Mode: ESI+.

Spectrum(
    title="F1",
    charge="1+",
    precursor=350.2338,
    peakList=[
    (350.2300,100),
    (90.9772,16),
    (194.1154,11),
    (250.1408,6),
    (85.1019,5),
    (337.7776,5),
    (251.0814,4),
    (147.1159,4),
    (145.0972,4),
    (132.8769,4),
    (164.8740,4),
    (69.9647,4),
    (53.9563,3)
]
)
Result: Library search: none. Formula: undetermined. RT 222 s.

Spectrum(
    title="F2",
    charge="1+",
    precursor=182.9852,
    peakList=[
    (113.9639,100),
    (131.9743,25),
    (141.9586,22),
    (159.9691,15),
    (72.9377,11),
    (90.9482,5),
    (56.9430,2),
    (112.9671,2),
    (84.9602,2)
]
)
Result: Likely inorganic or metal-containing ion. (p = 0.80). RT 223 s.

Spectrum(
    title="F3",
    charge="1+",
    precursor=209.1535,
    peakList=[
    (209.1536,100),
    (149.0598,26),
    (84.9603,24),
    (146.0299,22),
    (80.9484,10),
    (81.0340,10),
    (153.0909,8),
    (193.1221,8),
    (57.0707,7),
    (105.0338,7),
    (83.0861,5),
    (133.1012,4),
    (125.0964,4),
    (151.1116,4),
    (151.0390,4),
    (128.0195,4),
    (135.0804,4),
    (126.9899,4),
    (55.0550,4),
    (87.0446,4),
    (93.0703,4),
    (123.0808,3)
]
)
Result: Ion formula C13H21O2+; adduct and structure open. A better scan would help confirm this. RT 224 s.

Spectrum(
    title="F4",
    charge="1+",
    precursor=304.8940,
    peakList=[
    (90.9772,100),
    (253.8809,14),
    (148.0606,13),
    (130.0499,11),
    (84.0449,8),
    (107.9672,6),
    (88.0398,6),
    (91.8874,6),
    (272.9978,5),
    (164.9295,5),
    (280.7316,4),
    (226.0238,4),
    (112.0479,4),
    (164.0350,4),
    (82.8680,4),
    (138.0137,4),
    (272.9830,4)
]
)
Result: Likely inorganic or metal-containing ion. A better scan would help confirm this. (p = 0.77). RT 225 s.

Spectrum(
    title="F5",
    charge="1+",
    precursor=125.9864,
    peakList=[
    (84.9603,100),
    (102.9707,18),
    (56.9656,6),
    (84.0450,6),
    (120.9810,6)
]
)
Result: Likely calcium adduct ion: CaC3H4NO2+. (p = 0.65). RT 226 s.

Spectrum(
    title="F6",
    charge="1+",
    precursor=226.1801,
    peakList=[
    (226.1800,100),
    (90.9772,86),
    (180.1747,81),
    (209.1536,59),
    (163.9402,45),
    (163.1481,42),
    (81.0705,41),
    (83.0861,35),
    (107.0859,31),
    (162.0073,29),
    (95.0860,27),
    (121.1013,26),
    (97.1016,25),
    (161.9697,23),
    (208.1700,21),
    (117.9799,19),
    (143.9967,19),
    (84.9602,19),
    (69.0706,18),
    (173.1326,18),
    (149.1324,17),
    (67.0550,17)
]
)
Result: Ion formula C13H24NO2+; adduct and structure open. (p = 0.98). RT 229 s.
Peak assignments: 67.0550 C5H7+ (C8H17NO2 lost); 69.0706 C5H9+ (C8H15NO2 lost); 81.0705 C6H9+ (C7H15NO2 lost); 83.0861 C6H11+ (C7H13NO2 lost); 95.0860 C7H11+ (C6H13NO2 lost); 97.1016 C7H13+ (C6H11NO2 lost); 107.0859 C8H11+ (C5H13NO2 lost); 121.1013 C9H13+ (C4H11NO2 lost); 149.1324 C11H17+ (C2H7NO2 lost); 163.1481 C12H19+ (CH5NO2 lost); 173.1326 C13H17+ (2 H2O + NH3 lost); 180.1747 C12H22N+ (CH2O2 lost); 208.1700 C13H22NO+ (H2O lost); 209.1536 C13H21O2+ (NH3 lost); 226.1800 precursor

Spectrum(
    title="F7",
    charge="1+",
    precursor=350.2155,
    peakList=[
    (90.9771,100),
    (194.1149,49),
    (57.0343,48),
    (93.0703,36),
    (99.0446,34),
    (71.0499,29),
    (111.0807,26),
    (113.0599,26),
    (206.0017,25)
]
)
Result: Ion formula probably C20H32NO2S+. A better scan would help confirm this. (p = 0.76). RT 229 s.
Peak assignments: 57.0343 C3H5O+; 71.0499 C4H7O+; 93.0703 C7H9+; 99.0446 C5H7O2+; 111.0807 C7H11O+; 113.0599 C6H9O2+

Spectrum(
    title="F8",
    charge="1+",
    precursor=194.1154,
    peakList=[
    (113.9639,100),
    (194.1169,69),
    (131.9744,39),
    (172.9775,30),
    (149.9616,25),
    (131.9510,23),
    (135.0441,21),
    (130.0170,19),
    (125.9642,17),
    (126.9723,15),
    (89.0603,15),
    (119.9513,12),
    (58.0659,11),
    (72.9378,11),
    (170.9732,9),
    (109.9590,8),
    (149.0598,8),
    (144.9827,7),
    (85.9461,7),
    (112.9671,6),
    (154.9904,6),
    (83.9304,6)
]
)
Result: Likely inorganic or metal-containing ion. A better scan would help confirm this. (p = 0.78). RT 234 s.

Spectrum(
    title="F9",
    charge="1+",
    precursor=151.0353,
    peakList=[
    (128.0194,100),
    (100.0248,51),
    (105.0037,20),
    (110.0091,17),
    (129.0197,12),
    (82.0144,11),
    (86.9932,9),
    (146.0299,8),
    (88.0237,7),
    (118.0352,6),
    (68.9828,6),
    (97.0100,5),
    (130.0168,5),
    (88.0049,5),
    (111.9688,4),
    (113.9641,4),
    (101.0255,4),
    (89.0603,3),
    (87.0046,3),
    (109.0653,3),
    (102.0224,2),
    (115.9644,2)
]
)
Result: Likely magnesium adduct ion: MgC5H7N2O2+. (p = 0.79). RT 236 s.

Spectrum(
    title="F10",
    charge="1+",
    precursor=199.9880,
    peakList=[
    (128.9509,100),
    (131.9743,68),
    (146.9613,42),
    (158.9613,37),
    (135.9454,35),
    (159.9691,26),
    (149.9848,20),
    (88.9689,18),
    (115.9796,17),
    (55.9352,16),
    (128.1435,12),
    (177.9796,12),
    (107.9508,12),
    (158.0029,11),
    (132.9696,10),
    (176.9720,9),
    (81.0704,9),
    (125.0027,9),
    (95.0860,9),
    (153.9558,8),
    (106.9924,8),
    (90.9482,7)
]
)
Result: Likely inorganic or metal-containing ion. (p = 0.80). RT 237 s.

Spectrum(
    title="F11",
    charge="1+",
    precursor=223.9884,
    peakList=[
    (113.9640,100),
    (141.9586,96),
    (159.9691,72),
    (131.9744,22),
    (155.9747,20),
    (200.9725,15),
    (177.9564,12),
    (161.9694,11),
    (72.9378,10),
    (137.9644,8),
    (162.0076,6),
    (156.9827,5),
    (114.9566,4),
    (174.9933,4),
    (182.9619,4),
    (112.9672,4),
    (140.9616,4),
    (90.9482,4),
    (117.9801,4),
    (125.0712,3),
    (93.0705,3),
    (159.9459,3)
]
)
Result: Likely inorganic or metal-containing ion. (p = 0.80). RT 237 s.

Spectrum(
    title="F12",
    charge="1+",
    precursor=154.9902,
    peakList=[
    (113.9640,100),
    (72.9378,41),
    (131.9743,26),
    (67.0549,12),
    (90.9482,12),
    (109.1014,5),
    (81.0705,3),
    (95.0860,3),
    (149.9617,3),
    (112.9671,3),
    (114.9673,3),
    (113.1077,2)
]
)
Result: Likely inorganic or metal-containing ion. (p = 0.80). RT 238 s.

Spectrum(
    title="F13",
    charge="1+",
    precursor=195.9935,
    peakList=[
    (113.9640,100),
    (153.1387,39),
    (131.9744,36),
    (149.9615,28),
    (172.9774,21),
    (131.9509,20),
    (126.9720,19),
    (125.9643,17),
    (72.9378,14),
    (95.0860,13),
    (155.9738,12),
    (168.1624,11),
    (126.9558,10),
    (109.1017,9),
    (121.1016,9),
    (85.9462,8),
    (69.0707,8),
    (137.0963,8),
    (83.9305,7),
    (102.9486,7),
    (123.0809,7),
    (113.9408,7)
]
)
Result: Likely inorganic or metal-containing ion. (p = 0.80). RT 239 s.

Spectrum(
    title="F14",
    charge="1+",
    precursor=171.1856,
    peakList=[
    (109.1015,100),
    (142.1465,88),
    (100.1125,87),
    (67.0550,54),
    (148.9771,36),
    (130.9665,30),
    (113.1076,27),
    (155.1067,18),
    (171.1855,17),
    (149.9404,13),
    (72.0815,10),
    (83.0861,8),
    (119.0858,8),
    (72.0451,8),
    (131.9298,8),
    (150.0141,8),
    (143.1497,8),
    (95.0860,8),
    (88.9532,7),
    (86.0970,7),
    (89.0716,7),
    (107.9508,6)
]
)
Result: Likely formula C10H22N2 ([M+H]+, ion C10H23N2+). (p = 0.84). RT 240 s.
Peak assignments: 67.0550 C5H7+ (C5H16N2 lost); 72.0815 C4H10N+ (C6H13N lost); 83.0861 C6H11+ (C4H12N2 lost); 86.0970 C5H12N+ (C5H11N lost); 100.1125 C6H14N+ (C4H9N lost); 113.1076 C6H13N2+ (C4H10 lost); 171.1855 precursor

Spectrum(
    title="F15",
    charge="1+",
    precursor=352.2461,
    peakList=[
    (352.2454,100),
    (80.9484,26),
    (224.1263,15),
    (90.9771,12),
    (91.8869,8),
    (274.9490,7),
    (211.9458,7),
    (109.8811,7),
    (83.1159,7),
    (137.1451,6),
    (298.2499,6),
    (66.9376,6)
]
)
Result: Ion formula probably C18H35NNaO4+. Another ion of the same compound would help confirm this. RT 241 s.

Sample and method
Acquired on: Q Exactive
Study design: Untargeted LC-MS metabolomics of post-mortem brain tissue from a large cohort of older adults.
Sample metadata: run type: blank
Dataset: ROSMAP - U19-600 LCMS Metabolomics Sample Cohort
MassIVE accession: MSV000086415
